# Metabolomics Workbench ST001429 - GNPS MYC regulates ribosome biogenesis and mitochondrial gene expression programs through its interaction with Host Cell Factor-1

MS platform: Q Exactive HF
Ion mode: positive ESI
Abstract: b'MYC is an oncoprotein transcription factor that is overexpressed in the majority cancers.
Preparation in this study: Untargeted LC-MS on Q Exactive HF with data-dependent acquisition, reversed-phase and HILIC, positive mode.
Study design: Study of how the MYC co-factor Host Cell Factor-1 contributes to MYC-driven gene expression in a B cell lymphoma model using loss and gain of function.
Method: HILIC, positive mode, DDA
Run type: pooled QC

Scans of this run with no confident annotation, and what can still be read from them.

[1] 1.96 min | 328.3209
- MAJOR: 328.321 [C20H42NO2+ (precursor)]
- MINOR: 104.071 [C4H10NO2+], 58.065 [C3H8N+], 57.070 [C4H9+], 71.086 [C5H11+], 85.101 [C6H13+], 210.042
Result: [M+H]+ of C20H41NO2; probably carboxymethyl-hexadecyl-dimethylazanium, CCCCCCCCCCCCCCCC[N+](C)(C)CC(=O)[O-] or a near isomer.
Chance of each structure for C20H41NO2 [M+H]+: carboxymethyl-hexadecyl-dimethylazanium, CCCCCCCCCCCCCCCC[N+](C)(C)CC(=O)[O-]: 81%; other: 19%

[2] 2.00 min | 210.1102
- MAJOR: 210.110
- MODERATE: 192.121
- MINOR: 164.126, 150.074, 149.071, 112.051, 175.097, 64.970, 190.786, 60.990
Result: The ion is C9H17NNaO3+. Another ion of the same compound would help confirm this.

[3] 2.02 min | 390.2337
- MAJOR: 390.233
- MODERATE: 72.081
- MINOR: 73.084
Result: Tentatively 4-Hydroxytamoxifen, CCC(=C(c1ccc(O)cc1)c1ccc(OCCN(C)C)cc1)c1ccccc1 (C26H29NO2, [M+H]+). What was isolated is the M+2 isotope of that ion.

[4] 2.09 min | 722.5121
- MAJOR: 359.258 [C23H35O3+], 364.261 [C18H39NO4P+]
- MODERATE: 67.054 [C5H7+], 93.070 [C7H9+], 91.054 [C7H7+], 81.070 [C6H9+], 79.054 [C6H7+]
- MINOR: 95.086 [C7H11+], 361.273 [C23H37O3+], 266.284 [C18H36N+], 119.086 [C9H11+], 131.086 [C10H11+], 107.086 [C8H11+], 105.070 [C8H9+], 117.070 [C9H9+], 121.101 [C9H13+], 69.070 [C5H9+], 387.288
Result: Tentatively the lipid PE O-36:6 (C41H72NO7P, [M+H]+).

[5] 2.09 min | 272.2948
- MAJOR: 272.295 [C17H38NO+ (precursor)], 104.071
- MODERATE: 58.065 [C3H8N+], 57.070 [C4H9+], 71.086 [C5H11+]
- MINOR: 62.060 [C2H8NO+], 85.101 [C6H13+], 68.062
Result: Best ion formula, uncertain: C17H38NO+.

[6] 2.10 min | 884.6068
- MAJOR: 884.607 [C46H87NNaO13+ (precursor)], 722.555 [C40H77NNaO8+]
- MODERATE: 624.505 [C33H70NO9+]
- MINOR: 95.086 [C7H11+], 365.106 [C12H22NaO11+], 203.053 [C6H12NaO6+], 285.243 [C17H33O3+], 524.481 [C34H63NNaO+], 67.054 [C5H7+], 560.505 [C36H66NO3+], 525.479, 339.292, 81.070 [C6H9+], 314.280, 313.275 [C19H37O3+], 283.019
Result: C46H87NNaO13+; most likely C46H87NO13 as [M+Na]+. No structure assigned.

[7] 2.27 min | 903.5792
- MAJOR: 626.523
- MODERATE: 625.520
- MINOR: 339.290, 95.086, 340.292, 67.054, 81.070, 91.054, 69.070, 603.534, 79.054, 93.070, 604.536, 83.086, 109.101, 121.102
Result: The ion is C47H85NO13P+. What was isolated is the M+1 isotope of that ion.

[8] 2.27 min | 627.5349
- MAJOR: 341.305 [C21H41O3+], 627.534 [C41H71O4+ (precursor)]
- MODERATE: 57.070 [C4H9+], 95.086 [C7H11+], 81.070 [C6H9+], 67.054 [C5H7+], 91.054 [C7H7+], 71.086 [C5H11+], 93.070 [C7H9+], 119.086 [C9H11+]
- MINOR: 105.070 [C8H9+], 79.054 [C6H7+], 85.101 [C6H13+], 69.070 [C5H9+], 109.101 [C8H13+], 339.290 [C21H39O3+], 203.180 [C15H23+], 83.086 [C6H11+]
Result: Best ion formula, uncertain: C41H71O4+.
